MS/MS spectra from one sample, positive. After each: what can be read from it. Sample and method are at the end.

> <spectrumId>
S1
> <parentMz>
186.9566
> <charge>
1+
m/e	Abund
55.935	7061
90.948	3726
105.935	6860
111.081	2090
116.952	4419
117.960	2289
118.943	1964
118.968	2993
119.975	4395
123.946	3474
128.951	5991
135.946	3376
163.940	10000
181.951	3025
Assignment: Likely inorganic or metal-containing ion. Estimated probability 0.80. Eluted at 2.7 min.

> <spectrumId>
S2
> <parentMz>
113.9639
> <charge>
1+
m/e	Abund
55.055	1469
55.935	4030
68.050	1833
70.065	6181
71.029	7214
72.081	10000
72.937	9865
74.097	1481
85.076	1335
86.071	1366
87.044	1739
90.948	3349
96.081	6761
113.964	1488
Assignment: Reads as iron adduct ion (FeC2H4NO+). This scan alone may not settle the call. Estimated probability 0.95. Eluted at 2.8 min.

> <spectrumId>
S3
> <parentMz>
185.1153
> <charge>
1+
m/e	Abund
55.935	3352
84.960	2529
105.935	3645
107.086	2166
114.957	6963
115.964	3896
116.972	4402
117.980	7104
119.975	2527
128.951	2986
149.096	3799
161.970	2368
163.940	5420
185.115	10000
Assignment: Likely inorganic or metal-containing ion. This scan alone may not settle the call. Estimated probability 0.78. Eluted at 2.8 min.

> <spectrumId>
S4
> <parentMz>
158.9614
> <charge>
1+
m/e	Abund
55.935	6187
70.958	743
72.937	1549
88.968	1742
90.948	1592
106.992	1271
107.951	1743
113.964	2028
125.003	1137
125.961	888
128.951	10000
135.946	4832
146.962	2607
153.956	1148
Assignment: Likely inorganic or metal-containing ion. Estimated probability 0.80. Eluted at 2.8 min.

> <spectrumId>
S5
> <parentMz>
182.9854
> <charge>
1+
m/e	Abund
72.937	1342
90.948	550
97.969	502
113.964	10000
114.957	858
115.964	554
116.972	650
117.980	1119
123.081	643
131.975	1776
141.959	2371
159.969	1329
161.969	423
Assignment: Likely inorganic or metal-containing ion. Estimated probability 0.80. Eluted at 2.7 min.

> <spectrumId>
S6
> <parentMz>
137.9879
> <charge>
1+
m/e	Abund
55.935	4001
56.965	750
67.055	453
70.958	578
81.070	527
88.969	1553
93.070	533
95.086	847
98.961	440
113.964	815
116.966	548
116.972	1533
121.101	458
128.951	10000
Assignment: Likely inorganic or metal-containing ion. Estimated probability 0.80. Eluted at 2.7 min.

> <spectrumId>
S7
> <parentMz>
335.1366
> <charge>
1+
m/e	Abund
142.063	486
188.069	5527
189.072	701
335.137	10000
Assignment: [M+Na]+ of C18H20N2O3; a weak lead is Phe-Phe, NC(Cc1ccccc1)C(=O)NC(Cc1ccccc1)C(=O)O or something close to it. This scan alone may not settle the call. Estimated probability 0.52. Eluted at 2.7 min.
Fragment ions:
335.137 C18H20N2NaO3+ (precursor)
188.069 C9H11NNaO2+ (C9H9NO lost)
142.063 C8H9NNa+ (C10H11NO3 lost)
Ranked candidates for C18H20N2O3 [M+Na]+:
52% Phe-Phe, NC(Cc1ccccc1)C(=O)NC(Cc1ccccc1)C(=O)O
4% 3-phenyl-2-(2-phenylethylcarbamoylamino)propanoic acid, O=C(NCCc1ccccc1)NC(Cc1ccccc1)C(=O)O
3% Cc1cccc(NC(=O)NC(Cc2ccccc2)C(=O)O)c1C
41% something else

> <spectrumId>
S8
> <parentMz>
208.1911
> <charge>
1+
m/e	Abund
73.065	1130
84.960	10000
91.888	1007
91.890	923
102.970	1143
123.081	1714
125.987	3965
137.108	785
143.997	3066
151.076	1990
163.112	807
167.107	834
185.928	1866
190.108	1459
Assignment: Likely inorganic or metal-containing ion. This scan alone may not settle the call. Estimated probability 0.78. Eluted at 2.8 min.

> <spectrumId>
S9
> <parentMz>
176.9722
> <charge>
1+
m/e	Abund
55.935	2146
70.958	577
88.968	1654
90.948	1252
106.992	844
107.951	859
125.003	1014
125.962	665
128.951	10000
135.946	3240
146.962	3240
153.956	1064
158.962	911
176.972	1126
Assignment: Likely inorganic or metal-containing ion. Estimated probability 0.80. Eluted at 2.8 min.

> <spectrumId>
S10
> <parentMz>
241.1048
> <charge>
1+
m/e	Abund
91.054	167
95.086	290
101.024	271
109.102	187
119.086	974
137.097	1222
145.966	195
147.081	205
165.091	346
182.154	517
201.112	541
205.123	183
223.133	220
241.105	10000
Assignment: [M+Na]+ of C10H18O5; a weak lead is 4-hydroxydecanedioic acid, O=C(O)CCCCCC(O)CCC(=O)O or something close to it. Likely class: Hydroxy acids and derivatives. This ion alone may not settle the call. Estimated probability 0.60. Eluted at 2.8 min.
Fragment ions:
241.105 C10H18NaO5+ (precursor)
201.112 C10H17O4+ (HNaO lost)
165.091 C10H13O2+ (H5NaO3 lost)
147.081 C10H11O+ (H7NaO4 lost)
137.097 C9H13O+ (CH5NaO4 lost)
119.086 C9H11+ (CH7NaO5 lost)
109.102 C8H13+ (C2H5NaO5 lost)
101.024 C4H5O3+ (C6H13NaO2 lost)
95.086 C7H11+ (C3H7NaO5 lost)
91.054 C7H7+ (C3H11NaO5 lost)

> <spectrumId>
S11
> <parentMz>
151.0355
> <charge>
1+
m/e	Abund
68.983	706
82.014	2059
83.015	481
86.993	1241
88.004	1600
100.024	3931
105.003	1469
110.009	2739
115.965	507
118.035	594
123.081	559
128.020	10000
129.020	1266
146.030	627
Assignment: Reads as magnesium adduct ion (MgC5H7N2O2+). Estimated probability 0.79. Eluted at 2.8 min.

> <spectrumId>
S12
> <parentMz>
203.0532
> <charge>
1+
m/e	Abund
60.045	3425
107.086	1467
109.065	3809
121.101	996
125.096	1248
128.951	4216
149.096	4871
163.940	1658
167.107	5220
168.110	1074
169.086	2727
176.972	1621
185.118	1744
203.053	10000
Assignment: Ion formula probably C6H12NaO6+. The call may need more than this one scan. Some main peaks are unassigned, so the spectrum may be mixed. Eluted at 2.8 min.

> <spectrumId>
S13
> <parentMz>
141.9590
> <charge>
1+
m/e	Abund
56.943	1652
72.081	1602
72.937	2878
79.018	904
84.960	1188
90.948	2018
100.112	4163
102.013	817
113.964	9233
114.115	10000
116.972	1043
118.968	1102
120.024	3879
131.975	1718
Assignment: Likely inorganic or metal-containing ion. Estimated probability 0.80. Eluted at 2.7 min.

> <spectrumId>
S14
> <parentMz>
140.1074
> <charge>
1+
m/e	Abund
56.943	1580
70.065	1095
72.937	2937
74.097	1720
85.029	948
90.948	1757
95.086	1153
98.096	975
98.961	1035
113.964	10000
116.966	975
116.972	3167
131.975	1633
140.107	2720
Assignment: Ion formula probably C8H14NO+. Some main peaks are unassigned, so the spectrum may be mixed. Eluted at 2.8 min.

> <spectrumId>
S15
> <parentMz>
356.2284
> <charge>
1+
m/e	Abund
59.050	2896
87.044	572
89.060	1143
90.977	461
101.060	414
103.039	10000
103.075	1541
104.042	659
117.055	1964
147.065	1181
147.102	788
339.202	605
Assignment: [M+NH4]+ of C15H30O8; a weak lead is CCOC(=O)COCCOCCOCCOCCOCCOC or something close to it. Likely class: Carboxylic acids and derivatives. Estimated probability 0.51. Eluted at 2.8 min.
Fragment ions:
339.202 C15H31O8+ (NH3 lost)
147.102 C7H15O3+
147.065 C6H11O4+
117.055 C5H9O3+
103.075 C5H11O2+
103.039 C4H7O3+
101.060 C5H9O2+
89.060 C4H9O2+
87.044 C4H7O2+
59.050 C3H7O+
Ranked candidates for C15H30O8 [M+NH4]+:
6% CCOCCOCCOCCOCCOCCOCC(=O)OC
6% CCOC(=O)COCCOCCOCCOCCOCCOC
88% something else

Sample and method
Species: Homo sapiens
Acquired on: Q Exactive
Study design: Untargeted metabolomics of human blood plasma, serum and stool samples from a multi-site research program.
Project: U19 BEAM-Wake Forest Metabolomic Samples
Keywords: Serum, Plasma, Fecal
